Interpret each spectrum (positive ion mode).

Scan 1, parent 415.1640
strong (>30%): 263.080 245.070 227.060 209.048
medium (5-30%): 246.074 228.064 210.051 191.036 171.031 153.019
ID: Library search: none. Tentative formulas, best first: C25H23N2O4+ (score 0.11, explains 91%). Retention time: 264 s.

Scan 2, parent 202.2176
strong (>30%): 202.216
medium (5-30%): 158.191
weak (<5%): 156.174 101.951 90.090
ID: C12H28NO+; most likely C12H27NO as [M+H]+. No structure assigned. Retention time: 278 s.
Fragment ions: 90.090 = C4H12NO+; 156.174 = C10H22N+ loss of C2H6O; 158.191 = C10H24N+ loss of C2H4O; 202.216 = C12H28NO+ precursor

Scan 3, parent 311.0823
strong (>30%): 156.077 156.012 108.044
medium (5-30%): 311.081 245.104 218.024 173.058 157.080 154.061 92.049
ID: [M+H]+ of C12H14N4O4S, probably Sulfadimethoxine, COc1cc(NS(=O)(=O)c2ccc(N)cc2)nc(OC)n1. Likely class: Benzene and substituted derivatives. Retention time: 290 s.
Structure candidates for C12H14N4O4S [M+H]+, most likely first: Sulfadimethoxine, COc1cc(NS(=O)(=O)c2ccc(N)cc2)nc(OC)n1 79%; sulphamoprine, COc1cc(OC)nc(NS(=O)(=O)c2ccc(N)cc2)n1 9%; Sulfadoxine, COc1ncnc(NS(=O)(=O)c2ccc(N)cc2)c1OC 5%; something else 7%
Fragment ions: 92.049 = C6H6N+ (piece *c1ccc(N)cc1); 108.044 = C6H6NO+; 154.061 = C6H8N3O2+ (piece *Nc1cc(OC)nc(OC)n1); 156.012 = C6H6NO2S+ (piece *S(=O)(=O)c1ccc(N)cc1); 156.077 = C6H10N3O2+ (piece *Nc1cc(OC)nc(OC)n1); 245.104 = C12H13N4O2+ loss of H2O2S; 311.081 = C12H15N4O4S+ precursor

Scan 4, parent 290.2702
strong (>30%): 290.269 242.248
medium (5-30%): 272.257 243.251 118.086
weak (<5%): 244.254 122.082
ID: C16H36NO3+; most likely C16H35NO3 as [M+H]+. No structure assigned. Likely class: Organonitrogen compounds. Retention time: 387 s.
Structure candidates for C16H35NO3 [M+H]+, most likely first: N,N-bis(2-hydroxyethyl)dodecan-1-amine oxide, CCCCCCCCCCCC[N+]([O-])(CCO)CCO 46%; something else 54%
Fragment ions: 118.086 = C5H12NO2+; 242.248 = C15H32NO+ loss of CH4O2; 272.257 = C16H34NO2+ loss of H2O; 290.269 = C16H36NO3+ precursor

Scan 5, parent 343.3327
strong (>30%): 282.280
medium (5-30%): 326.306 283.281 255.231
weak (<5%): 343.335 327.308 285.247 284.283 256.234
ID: C20H43N2O2+; most likely C20H42N2O2 as [M+H]+. No structure assigned. Retention time: 458 s.
Structure candidates for C20H42N2O2 [M+H]+, most likely first: N-[2-(2-hydroxyethylamino)ethyl]hexadecanamide, CCCCCCCCCCCCCCCC(=O)NCCNCCO 30%; CCCCCCCCCCCCCCCC(=O)N(CCN)CCO (in silico) 9%; something else 61%
Fragment ions: 255.231 = C16H31O2+ loss of C4H12N2; 282.280 = C18H36NO+ loss of C2H7NO; 326.306 = C20H40NO2+ loss of NH3; 343.335 = C20H43N2O2+ precursor

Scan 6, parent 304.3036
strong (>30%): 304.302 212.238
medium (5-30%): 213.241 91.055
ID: Tentative composition C21H38N+. Retention time: 460 s.
Fragment ions: 91.055 = C7H7+; 212.238 = C14H30N+ loss of C7H8; 304.302 = C21H38N+ precursor

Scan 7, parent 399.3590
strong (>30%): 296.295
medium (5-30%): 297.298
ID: [M+H]+ of C23H46N2O3; probably pendecamaine, CCCCCCCCCCCCCCCC(=O)NCCC[N+](C)(C)CC(=O)[O-] or a near isomer. Likely class: Carboxylic acids and derivatives. Retention time: 470 s.
Structure candidates for C23H46N2O3 [M+H]+, most likely first: pendecamaine, CCCCCCCCCCCCCCCC(=O)NCCC[N+](C)(C)CC(=O)[O-] 80%; something else 20%
Fragment ions: 296.295 = C19H38NO+

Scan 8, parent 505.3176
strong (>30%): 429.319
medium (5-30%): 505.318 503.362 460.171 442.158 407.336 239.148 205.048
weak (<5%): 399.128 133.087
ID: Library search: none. Tentative formulas, best first: C26H49O7S+ (score 0.09, explains 71%). Retention time: 482 s.

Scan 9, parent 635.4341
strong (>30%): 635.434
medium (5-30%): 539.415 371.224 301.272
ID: C31H64NaO11+; most likely C31H64O11 as [M+Na]+. No structure assigned. Another ion of the same compound would help confirm this. Retention time: 493 s.
Fragment ions: 301.272 = C18H37O3+; 371.224 = C16H35O9+; 539.415 = C28H59O9+ loss of C3H5NaO2; 635.434 = C31H64NaO11+ precursor

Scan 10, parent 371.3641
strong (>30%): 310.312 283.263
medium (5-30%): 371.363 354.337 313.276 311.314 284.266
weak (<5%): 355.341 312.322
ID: C22H47N2O2+; most likely C22H46N2O2 as [M+H]+. No structure assigned. Retention time: 500 s.
Structure candidates for C22H46N2O2 [M+H]+, most likely first: N-[2-(2-hydroxyethylamino)ethyl]octadecanamide, CCCCCCCCCCCCCCCCCC(=O)NCCNCCO 30%; N-(2-aminoethyl)-N-(2-hydroxyethyl)octadecanamide, CCCCCCCCCCCCCCCCCC(=O)N(CCN)CCO 3%; something else 67%
Fragment ions: 283.263 = C18H35O2+ loss of C4H12N2; 310.312 = C20H40NO+ loss of C2H7NO; 354.337 = C22H44NO2+ loss of NH3; 371.363 = C22H47N2O2+ precursor

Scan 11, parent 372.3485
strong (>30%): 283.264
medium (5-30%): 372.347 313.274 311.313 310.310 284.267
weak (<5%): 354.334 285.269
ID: C22H46NO3+; most likely C22H45NO3 as [M+H]+. No structure assigned. Retention time: 502 s.
Structure candidates for C22H46NO3 [M]+, most likely first: 2-hexadecanoyloxyethyl-(2-hydroxyethyl)-dimethylazanium, CCCCCCCCCCCCCCCC(=O)OCC[N+](C)(C)CCO 11%; something else 89%
Fragment ions: 283.264 = C18H35O2+ loss of C4H11NO; 310.310 = C20H40NO+ loss of C2H6O2; 313.274 = C19H37O3+ loss of C3H9N; 372.347 = C22H46NO3+ precursor

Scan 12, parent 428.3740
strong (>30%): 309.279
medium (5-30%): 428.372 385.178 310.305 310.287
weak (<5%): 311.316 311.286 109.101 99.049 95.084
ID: [M]+ of C25H50NO4; a weak lead is CCCCCCCCC=CCCCCCCCC(=O)OCC[N+](C)(CCO)CCO or something close to it. Retention time: 502 s.
Structure candidates for C25H50NO4 [M]+, most likely first: CCCCCCCCC=CCCCCCCCC(=O)OCC[N+](C)(CCO)CCO 57%; something else 43%
Fragment ions: 309.279 = C20H37O2+; 428.372 = C25H50NO4+ precursor

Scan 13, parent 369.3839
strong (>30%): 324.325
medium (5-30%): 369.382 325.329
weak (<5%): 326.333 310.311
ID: [M+H]+ of C23H48N2O; probably Stearamidopropyl dimethylamine, CCCCCCCCCCCCCCCCCC(=O)NCCCN(C)C or a near isomer. Likely class: Fatty Acyls. Retention time: 521 s.
Structure candidates for C23H48N2O [M+H]+, most likely first: Stearamidopropyl dimethylamine, CCCCCCCCCCCCCCCCCC(=O)NCCCN(C)C 80%; something else 20%
Fragment ions: 324.325 = C21H42NO+ loss of C2H7N; 369.382 = C23H49N2O+ precursor

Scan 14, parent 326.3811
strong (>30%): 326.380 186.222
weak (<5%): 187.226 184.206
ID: The ion is C22H48N+. Likely class: Organonitrogen compounds. A better scan would help confirm this. Retention time: 528 s.
Fragment ions: 184.206 = C12H26N+; 186.222 = C12H28N+; 326.380 = C22H48N+ precursor

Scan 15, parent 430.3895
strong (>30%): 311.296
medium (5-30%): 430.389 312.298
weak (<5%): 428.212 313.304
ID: [M]+ of C25H52NO4; a weak lead is bis(2-hydroxyethyl)-methyl-(2-octadecanoyloxyethyl)azanium, CCCCCCCCCCCCCCCCCC(=O)OCC[N+](C)(CCO)CCO or something close to it. Retention time: 535 s.
Structure candidates, most likely first: bis(2-hydroxyethyl)-methyl-(2-octadecanoyloxyethyl)azanium, CCCCCCCCCCCCCCCCCC(=O)OCC[N+](C)(CCO)CCO as [M]+ 62%; 2-(2-prop-2-enoxyethoxy)ethyl octadecanoate, C=CCOCCOCCOC(=O)CCCCCCCCCCCCCCCCC as [M+NH4]+ 4%; 2-[2-[2-(methylamino)ethoxy]ethoxy]ethyl octadecanoate, CCCCCCCCCCCCCCCCCC(=O)OCCOCCOCCNC as [M+H]+ 3%; something else 31%
Fragment ions: 311.296 = C20H39O2+; 430.389 = C25H52NO4+ precursor

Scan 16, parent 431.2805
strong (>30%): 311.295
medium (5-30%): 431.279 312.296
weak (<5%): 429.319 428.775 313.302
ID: Tentative composition C26H39O5+. A better scan would help confirm this. Retention time: 539 s.

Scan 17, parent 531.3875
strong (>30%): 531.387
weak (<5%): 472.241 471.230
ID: Tentative composition C27H56NaO8+. Another ion of the same compound would help confirm this. Retention time: 544 s.

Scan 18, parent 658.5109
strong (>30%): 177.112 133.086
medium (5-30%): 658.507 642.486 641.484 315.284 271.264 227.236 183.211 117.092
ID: [M+NH4]+ of C33H68O11; a weak lead is C13-Alcohol-10-ethoxylate, CCCCCCCCCCCCCOCCOCCOCCOCCOCCOCCOCCOCCOCCOCCO or something close to it. Likely class: Organooxygen compounds. Retention time: 546 s.
Structure candidates for C33H68O11 [M+NH4]+, most likely first: C13-Alcohol-10-ethoxylate, CCCCCCCCCCCCCOCCOCCOCCOCCOCCOCCOCCOCCOCCOCCO 41%; CC(C)CCCCCCCCCCOCCOCCOCCOCCOCCOCCOCCOCCOCCOCCO 4%; something else 55%
Fragment ions: 117.092 = C6H13O2+; 133.086 = C6H13O3+; 183.211 = C13H27+; 227.236 = C15H31O+; 271.264 = C17H35O2+; 641.484 = C33H69O11+ loss of NH3; 658.507 = C33H72NO11+ precursor

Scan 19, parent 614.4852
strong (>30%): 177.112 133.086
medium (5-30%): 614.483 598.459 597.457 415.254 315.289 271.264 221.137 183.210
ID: [M+NH4]+ of C31H64O10; a weak lead is CCCCCCCCCCCCCOCCOCCOCCOCCOCCOCCOCCOCCOCCO or something close to it. Likely class: Organooxygen compounds. Retention time: 548 s.
Structure candidates for C31H64O10 [M+NH4]+, most likely first: CCCCCCCCCCCCCOCCOCCOCCOCCOCCOCCOCCOCCOCCO 37%; CC(C)CCCCCCCCCCOCCOCCOCCOCCOCCOCCOCCOCCOCCO 6%; CCCCCCCCCCC(C)COCCOCCOCCOCCOCCOCCOCCOCCOCCO 4%; something else 53%
Fragment ions: 133.086 = C6H13O3+; 183.210 = C13H27+; 221.137 = C10H21O5+; 271.264 = C17H35O2+; 315.289 = C19H39O3+; 415.254 = C18H39O10+; 597.457 = C31H65O10+ loss of NH3; 614.483 = C31H68NO10+ precursor

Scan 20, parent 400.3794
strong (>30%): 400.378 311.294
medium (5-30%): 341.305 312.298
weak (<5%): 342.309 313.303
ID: [M]+ of C24H50NO3; a weak lead is 2-hydroxyethyl-dimethyl-(2-octadecanoyloxyethyl)azanium, CCCCCCCCCCCCCCCCCC(=O)OCC[N+](C)(C)CCO or something close to it. Retention time: 548 s.
Structure candidates for C24H50NO3 [M]+, most likely first: 2-hydroxyethyl-dimethyl-(2-octadecanoyloxyethyl)azanium, CCCCCCCCCCCCCCCCCC(=O)OCC[N+](C)(C)CCO 59%; something else 41%
Fragment ions: 311.294 = C20H39O2+ loss of C4H11NO; 341.305 = C21H41O3+ loss of C3H9N; 400.378 = C24H50NO3+ precursor

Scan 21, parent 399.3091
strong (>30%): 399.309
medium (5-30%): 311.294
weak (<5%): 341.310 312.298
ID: [M+Na]+ of C21H44O5; a weak lead is 2-[2-[2-(2-tridecan-7-yloxyethoxy)ethoxy]ethoxy]ethanol, CCCCCCC(CCCCCC)OCCOCCOCCOCCO or something close to it. Likely class: Organooxygen compounds. Another ion of the same compound would help confirm this. Retention time: 554 s.
Fragment ions: 311.294 = C20H39O2+ loss of CH5NaO3; 399.309 = C21H44NaO5+ precursor

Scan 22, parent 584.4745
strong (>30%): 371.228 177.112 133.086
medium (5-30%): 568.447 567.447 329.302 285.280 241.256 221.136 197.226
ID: [M+NH4]+ of C30H62O9; a weak lead is CCCCCCCCCCCCCCOCCOCCOCCOCCOCCOCCOCCOCCO or something close to it. Likely class: Organooxygen compounds. Retention time: 577 s.
Structure candidates for C30H62O9 [M+NH4]+, most likely first: CCCCCCCCCCCCCCOCCOCCOCCOCCOCCOCCOCCOCCO 52%; something else 48%
Fragment ions: 133.086 = C6H13O3+; 197.226 = C14H29+; 221.136 = C10H21O5+; 285.280 = C18H37O2+; 371.228 = C16H35O9+; 567.447 = C30H63O9+ loss of NH3; 568.447 = C29H62NO9+ loss of CH4

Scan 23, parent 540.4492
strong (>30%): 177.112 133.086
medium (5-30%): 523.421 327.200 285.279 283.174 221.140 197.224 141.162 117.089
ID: C28H62NO8+; most likely C28H58O8 as [M+NH4]+. No structure assigned. Likely class: Organooxygen compounds. A better scan would help confirm this. Retention time: 580 s.
Structure candidates for C28H58O8 [M+NH4]+, most likely first: CCCCCCCCCCCCCCOCCOCCOCCOCCOCCOCCOCCO 36%; something else 64%
Fragment ions: 141.162 = C10H21+; 197.224 = C14H29+; 283.174 = C12H27O7+; 285.279 = C18H37O2+; 327.200 = C14H31O8+; 523.421 = C28H59O8+ loss of NH3

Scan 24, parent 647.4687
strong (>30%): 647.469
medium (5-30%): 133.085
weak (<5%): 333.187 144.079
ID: C33H68NaO10+; most likely C33H68O10 as [M+Na]+. No structure assigned. A better scan would help confirm this. Retention time: 599 s.
Structure candidates for C33H68O10 [M+Na]+, most likely first: CCCCCCCCCCCCCCCOCCOCCOCCOCCOCCOCCOCCOCCOCCO 17%; CCCCCCCCCCCCOCC(C)OCC(C)OCC(C)OCCOCCOCCOCCOCCOCCO 7%; CCCCCCCCCCCCCOCCOCCOCCOCCOCCOCCOCCOCCOCCOCC 6%; something else 70%
Fragment ions: 133.085 = C6H13O3+; 647.469 = C33H68NaO10+ precursor

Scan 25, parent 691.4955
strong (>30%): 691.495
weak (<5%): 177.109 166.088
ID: Tentative composition C35H72NaO11+. Another ion of the same compound would help confirm this. Retention time: 599 s.

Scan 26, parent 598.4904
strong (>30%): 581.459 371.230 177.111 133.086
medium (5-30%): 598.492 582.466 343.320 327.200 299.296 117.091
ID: [M+NH4]+ of C31H64O9; a weak lead is CCCCCCCCCCCCCCCOCCOCCOCCOCCOCCOCCOCCOCCO or something close to it. Likely class: Organooxygen compounds. Retention time: 604 s.
Structure candidates for C31H64O9 [M+NH4]+, most likely first: CCCCCCCCCCCCCCCOCCOCCOCCOCCOCCOCCOCCOCCO 41%; something else 59%
Fragment ions: 117.091 = C6H13O2+; 299.296 = C19H39O2+; 327.200 = C14H31O8+; 371.230 = C16H35O9+; 581.459 = C31H65O9+ loss of NH3; 598.492 = C31H68NO9+ precursor

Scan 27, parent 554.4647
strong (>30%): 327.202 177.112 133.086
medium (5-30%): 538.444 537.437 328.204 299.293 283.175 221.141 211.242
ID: [M+NH4]+ of C29H60O8; a weak lead is CCCCCCCCCCCCCCCOCCOCCOCCOCCOCCOCCOCCO or something close to it. Likely class: Organooxygen compounds. Retention time: 607 s.
Structure candidates for C29H60O8 [M+NH4]+, most likely first: CCCCCCCCCCCCCCCOCCOCCOCCOCCOCCOCCOCCO 55%; something else 45%
Fragment ions: 211.242 = C15H31+; 283.175 = C12H27O7+; 299.293 = C19H39O2+; 327.202 = C14H31O8+; 537.437 = C29H61O8+ loss of NH3

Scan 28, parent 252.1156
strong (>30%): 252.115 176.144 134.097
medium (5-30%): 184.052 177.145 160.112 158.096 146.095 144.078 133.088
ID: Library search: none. Tentative formulas, best first: C12H18N3OS+ (score 0.26, explains 82%). Retention time: 854 s.

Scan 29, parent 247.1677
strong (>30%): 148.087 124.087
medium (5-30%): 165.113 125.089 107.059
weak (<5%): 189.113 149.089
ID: Tentative composition C12H19N6+. Retention time: 857 s.
Fragment ions: 107.059 = C6H7N2+; 124.087 = C6H10N3+; 148.087 = C8H10N3+ loss of C4H9N3; 165.113 = C8H13N4+ loss of C4H6N2; 189.113 = C10H13N4+ loss of C2H6N2

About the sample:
Study organism: Homo sapiens
Mass spectrometer: maXis
This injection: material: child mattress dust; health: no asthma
Data set: Mattress Dust
Tags: asthma
